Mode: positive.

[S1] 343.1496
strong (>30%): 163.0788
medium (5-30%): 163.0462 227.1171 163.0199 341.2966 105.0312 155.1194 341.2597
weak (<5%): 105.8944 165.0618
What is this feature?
Ion formula probably C20H23O5+. This scan alone may not settle the call. Some main peaks are unassigned, so the spectrum may be mixed. Eluted at 9.7 min.

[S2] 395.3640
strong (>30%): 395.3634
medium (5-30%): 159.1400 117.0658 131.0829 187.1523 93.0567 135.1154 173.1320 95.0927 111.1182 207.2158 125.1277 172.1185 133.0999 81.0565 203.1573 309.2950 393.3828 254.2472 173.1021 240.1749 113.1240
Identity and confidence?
Ion formula probably C29H47+. This scan alone may not settle the call. Eluted at 9.2 min.

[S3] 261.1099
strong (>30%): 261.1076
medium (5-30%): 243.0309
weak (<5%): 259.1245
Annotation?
Ion formula probably C13H18NaO4+. This ion alone may not settle the call. Eluted at 9.2 min.

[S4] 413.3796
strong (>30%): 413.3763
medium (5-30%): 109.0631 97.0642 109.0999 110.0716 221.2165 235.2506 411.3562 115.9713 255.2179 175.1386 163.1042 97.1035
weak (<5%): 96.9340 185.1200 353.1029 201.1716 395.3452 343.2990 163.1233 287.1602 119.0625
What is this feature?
Ion formula probably C29H49O+. This scan alone may not settle the call. Eluted at 9.9 min.

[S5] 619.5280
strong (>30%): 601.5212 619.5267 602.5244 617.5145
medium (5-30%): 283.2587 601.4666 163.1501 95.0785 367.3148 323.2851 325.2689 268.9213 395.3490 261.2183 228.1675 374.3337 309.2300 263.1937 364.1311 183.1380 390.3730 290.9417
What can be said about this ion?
Ion formula probably C39H71O5+. This scan alone may not settle the call. Eluted at 9.6 min.

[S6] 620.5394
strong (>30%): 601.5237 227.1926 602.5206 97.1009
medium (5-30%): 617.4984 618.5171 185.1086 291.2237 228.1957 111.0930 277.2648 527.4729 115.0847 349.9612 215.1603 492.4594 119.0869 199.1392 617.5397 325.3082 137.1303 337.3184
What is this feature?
Small ions: 111.0930 C6H11N2+, 97.1009 C7H13+. No formula scored well. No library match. Eluted at 9.6 min.

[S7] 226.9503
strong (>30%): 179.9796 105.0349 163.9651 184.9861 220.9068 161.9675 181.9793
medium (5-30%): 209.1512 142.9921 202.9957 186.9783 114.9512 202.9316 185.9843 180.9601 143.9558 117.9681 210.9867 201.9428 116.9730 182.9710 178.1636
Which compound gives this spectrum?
Likely inorganic or metal-containing ion. This scan alone may not settle the call. Estimated probability 0.76. Eluted at 10.0 min.

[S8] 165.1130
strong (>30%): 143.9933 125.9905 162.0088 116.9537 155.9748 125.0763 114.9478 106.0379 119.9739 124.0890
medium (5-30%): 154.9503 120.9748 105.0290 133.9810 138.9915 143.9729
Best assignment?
Ion formula probably C8H13N4+. This scan alone may not settle the call. Some main peaks are unassigned, so the spectrum may be mixed. Eluted at 10.0 min.

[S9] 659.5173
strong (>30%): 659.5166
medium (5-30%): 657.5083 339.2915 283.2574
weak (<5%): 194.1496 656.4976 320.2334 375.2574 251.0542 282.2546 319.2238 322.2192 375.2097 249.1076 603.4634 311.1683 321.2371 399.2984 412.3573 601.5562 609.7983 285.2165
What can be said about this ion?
Ion formula probably C39H72NaO6+. This scan alone may not settle the call. Eluted at 9.6 min.

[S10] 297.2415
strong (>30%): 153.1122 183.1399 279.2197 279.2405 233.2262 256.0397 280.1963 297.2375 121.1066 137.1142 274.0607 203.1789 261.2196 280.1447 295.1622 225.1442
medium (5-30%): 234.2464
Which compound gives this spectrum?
Precursor loses 2 H2O to 261.2196, CH2O2 + H2O to 233.2262. No formula scored well. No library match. Eluted at 9.6 min.

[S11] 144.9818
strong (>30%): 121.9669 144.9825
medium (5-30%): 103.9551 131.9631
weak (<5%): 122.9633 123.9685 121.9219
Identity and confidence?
Likely inorganic or metal-containing ion. Estimated probability 0.80. Eluted at 9.9 min.

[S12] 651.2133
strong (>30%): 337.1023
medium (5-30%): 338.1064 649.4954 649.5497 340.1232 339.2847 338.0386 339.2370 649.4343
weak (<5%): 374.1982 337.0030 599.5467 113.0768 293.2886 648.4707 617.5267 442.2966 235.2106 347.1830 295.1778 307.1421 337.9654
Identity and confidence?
Ion formula C36H36NaO10+; adduct and structure open. This scan alone may not settle the call. Estimated probability 0.93. Eluted at 9.3 min.

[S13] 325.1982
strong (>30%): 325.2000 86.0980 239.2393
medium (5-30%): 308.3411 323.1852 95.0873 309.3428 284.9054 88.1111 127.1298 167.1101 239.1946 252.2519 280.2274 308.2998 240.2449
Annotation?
Small ions: 95.0873 C7H11+, 88.1111 C5H14N+, 86.0980 C5H12N+. Possible markers: 86.0980 (leucine or isoleucine immonium). No formula scored well. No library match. Eluted at 9.2 min.

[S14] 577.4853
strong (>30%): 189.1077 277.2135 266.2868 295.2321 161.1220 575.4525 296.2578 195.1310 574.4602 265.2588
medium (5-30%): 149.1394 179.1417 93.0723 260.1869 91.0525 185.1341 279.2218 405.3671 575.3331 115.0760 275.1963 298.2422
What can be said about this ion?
Ion formula probably C36H65O5+. This scan alone may not settle the call. Some main peaks are unassigned, so the spectrum may be mixed. Eluted at 9.4 min.

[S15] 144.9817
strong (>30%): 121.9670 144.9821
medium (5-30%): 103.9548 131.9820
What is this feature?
Ion formula C5H2N2NaS+; adduct and structure open. This scan alone may not settle the call. Some main peaks are unassigned, so the spectrum may be mixed. Eluted at 9.2 min.

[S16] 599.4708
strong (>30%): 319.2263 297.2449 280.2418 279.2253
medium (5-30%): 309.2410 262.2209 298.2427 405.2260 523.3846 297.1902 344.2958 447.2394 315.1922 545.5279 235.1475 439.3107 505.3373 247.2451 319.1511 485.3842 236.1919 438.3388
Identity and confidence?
Ion formula probably C38H63O5+. This scan alone may not settle the call. Eluted at 9.5 min.

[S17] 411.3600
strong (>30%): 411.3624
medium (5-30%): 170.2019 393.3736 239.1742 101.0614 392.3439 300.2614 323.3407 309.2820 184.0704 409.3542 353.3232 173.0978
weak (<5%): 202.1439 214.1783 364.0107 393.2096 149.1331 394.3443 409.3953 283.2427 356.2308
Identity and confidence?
Small ions: 149.1331 C11H17+, 101.0614 C5H9O2+. Candidate ion formulas, none certain: C24H47N2O3+ 0.10. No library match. Eluted at 9.1 min.

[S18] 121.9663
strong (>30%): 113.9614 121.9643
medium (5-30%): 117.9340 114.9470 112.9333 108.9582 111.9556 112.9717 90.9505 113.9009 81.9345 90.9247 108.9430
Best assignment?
Likely inorganic or metal-containing ion. This scan alone may not settle the call. Estimated probability 0.76. Eluted at 10.0 min.

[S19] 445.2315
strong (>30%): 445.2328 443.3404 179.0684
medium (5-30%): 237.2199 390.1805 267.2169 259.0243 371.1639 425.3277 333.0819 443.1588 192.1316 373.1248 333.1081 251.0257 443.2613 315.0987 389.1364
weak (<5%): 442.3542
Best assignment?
Ion formula probably C20H39NaO7P+. This scan alone may not settle the call. Eluted at 9.9 min.

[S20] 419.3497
strong (>30%): 419.3501 [C27H47O3+ (precursor)] 153.0564 [C8H9O3+]
medium (5-30%): 107.0871 [C8H11+] 154.0551 345.3684 187.1512 141.0608 159.1165 [C12H15+] 125.0566 167.0386 139.1188 195.1094 417.3850
weak (<5%): 335.2802 417.2498
Identity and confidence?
C27H47O3+; most likely C27H46O3 as [M+H]+. No structure assigned. This scan alone may not settle the call. Estimated probability 0.85. Eluted at 9.0 min.
Candidates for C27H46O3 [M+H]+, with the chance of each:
CCCCCCCCCCCCCCCCCCCCC1=CC(=O)C=C(OC)C1=O (in silico): 0.07
COc1c(O)cc(O)cc1CCC(C)CCCC(C)CCCC(C)CCC=C(C)C: 0.03
something else: 0.90

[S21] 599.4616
strong (>30%): 411.3610 [C29H47O+]
medium (5-30%): 412.3646 599.4587 597.4587
weak (<5%): 319.2268 [C20H31O3+] 413.3477 317.1738 413.3668 412.2781 317.1439 393.3572 295.1646
Identity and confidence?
C38H63O5+; most likely C38H62O5 as [M+H]+. No structure assigned. This scan alone may not settle the call. Estimated probability 0.71. Eluted at 9.1 min.
Candidates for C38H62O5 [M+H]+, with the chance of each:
CCC(CCC(C)C1CCC2C3C(=O)C=C4CC(OC(=O)CCCCCCCC(=O)O)CCC4(C)C3CCC12C)C(C)C (in silico): 0.13
something else: 0.87

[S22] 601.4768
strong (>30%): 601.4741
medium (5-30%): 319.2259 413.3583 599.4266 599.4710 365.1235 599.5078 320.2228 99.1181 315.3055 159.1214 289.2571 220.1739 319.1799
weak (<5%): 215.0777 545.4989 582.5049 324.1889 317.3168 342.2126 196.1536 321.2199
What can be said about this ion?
Ion formula probably C36H66NaO5+. This ion alone may not settle the call. Eluted at 9.6 min.

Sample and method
Sample origin: Homo sapiens
Acquired on: maXis
Material: skin swab
Method: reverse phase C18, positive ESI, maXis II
Treatment: decomposition of donor body outdoors
Extract: 80% methanol
Clinical group: deceased
Project: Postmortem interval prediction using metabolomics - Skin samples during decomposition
